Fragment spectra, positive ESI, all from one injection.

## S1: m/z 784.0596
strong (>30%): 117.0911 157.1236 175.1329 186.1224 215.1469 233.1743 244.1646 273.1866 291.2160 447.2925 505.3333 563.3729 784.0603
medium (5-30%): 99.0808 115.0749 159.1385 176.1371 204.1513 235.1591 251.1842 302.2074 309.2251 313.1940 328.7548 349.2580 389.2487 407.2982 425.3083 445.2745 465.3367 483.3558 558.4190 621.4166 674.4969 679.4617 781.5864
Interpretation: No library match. No formula scored well. Low-mass fragments fit 117.0911 C6H13O2+, 99.0808 C6H11O+. Eluted at 582 s.

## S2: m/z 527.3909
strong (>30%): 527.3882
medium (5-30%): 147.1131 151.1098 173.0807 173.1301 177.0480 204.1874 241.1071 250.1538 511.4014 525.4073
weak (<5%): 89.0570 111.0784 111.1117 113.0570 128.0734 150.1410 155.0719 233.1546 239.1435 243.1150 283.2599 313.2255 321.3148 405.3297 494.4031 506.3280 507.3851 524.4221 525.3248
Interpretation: Ion formula probably C28H56NaO7+. Another ion of the same compound would help confirm this. Eluted at 575 s.

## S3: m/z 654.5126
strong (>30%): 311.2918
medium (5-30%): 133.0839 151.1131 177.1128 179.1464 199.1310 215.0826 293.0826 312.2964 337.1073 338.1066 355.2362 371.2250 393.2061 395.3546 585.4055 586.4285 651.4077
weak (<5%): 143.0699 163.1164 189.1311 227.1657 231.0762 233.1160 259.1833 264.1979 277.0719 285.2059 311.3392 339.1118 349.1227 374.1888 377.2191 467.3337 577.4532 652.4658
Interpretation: Likely formula C34H68O10 ([M+NH4]+, ion C34H72NO10+). Eluted at 569 s.

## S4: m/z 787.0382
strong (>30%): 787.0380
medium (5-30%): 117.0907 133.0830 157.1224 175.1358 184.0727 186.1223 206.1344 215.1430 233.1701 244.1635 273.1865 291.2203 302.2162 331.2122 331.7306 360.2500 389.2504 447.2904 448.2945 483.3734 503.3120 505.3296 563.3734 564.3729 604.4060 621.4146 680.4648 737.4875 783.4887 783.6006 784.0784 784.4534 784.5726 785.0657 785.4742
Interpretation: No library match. No formula scored well. Low-mass fragments fit 157.1224 C9H17O2+, 117.0907 C6H13O2+. Eluted at 580 s.

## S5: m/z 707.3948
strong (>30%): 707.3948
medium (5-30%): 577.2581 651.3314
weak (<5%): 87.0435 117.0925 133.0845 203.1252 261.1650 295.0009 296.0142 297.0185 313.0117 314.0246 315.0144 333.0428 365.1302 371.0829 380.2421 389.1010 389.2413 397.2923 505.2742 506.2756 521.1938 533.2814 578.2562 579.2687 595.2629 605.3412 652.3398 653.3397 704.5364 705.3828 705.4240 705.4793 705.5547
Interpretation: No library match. No formula scored well. Mass differences fit C4H8 to 651.3314. Low-mass fragments fit 87.0435 C4H7O2+. Eluted at 574 s.

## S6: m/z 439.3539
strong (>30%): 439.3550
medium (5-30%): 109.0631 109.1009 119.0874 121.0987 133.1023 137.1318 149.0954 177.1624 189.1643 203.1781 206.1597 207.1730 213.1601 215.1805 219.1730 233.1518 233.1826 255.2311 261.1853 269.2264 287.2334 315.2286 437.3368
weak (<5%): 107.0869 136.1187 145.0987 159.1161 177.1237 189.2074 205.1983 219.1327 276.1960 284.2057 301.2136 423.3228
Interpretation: Composition C30H47O2+; not identified further. A better scan would help confirm this. Eluted at 577 s.

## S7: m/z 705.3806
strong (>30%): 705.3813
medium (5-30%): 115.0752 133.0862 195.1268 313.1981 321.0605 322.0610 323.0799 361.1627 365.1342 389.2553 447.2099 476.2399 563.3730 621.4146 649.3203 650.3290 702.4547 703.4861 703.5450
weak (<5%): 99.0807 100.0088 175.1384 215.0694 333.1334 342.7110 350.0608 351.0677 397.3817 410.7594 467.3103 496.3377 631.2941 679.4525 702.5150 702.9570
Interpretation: Ion formula probably C36H58NaO12+. A better scan would help confirm this. Eluted at 570 s.

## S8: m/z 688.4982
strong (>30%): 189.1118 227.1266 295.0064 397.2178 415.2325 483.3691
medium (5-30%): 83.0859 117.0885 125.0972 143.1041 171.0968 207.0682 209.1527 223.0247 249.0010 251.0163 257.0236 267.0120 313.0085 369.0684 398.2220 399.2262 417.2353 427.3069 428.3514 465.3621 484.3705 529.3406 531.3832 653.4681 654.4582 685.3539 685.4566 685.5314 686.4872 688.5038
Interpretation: Ion formula probably C37H70NO10+. Eluted at 574 s.
Fragment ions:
- 83.0859 C6H11+
- 189.1118 C9H17O4+
- 209.1527 C13H21O2+
- 227.1266 C12H19O4+
- 415.2325 C21H35O8+
- 483.3691 C28H51O6+
- 654.4582 C36H64NO9+ loss of CH6O
- 688.5038 C37H70NO10+ precursor

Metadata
Organism or sample type: Homo sapiens
MS platform: maXis
Study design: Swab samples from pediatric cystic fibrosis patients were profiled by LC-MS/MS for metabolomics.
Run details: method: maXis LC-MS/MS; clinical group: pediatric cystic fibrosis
Title: Pediatric CF samples
Accession: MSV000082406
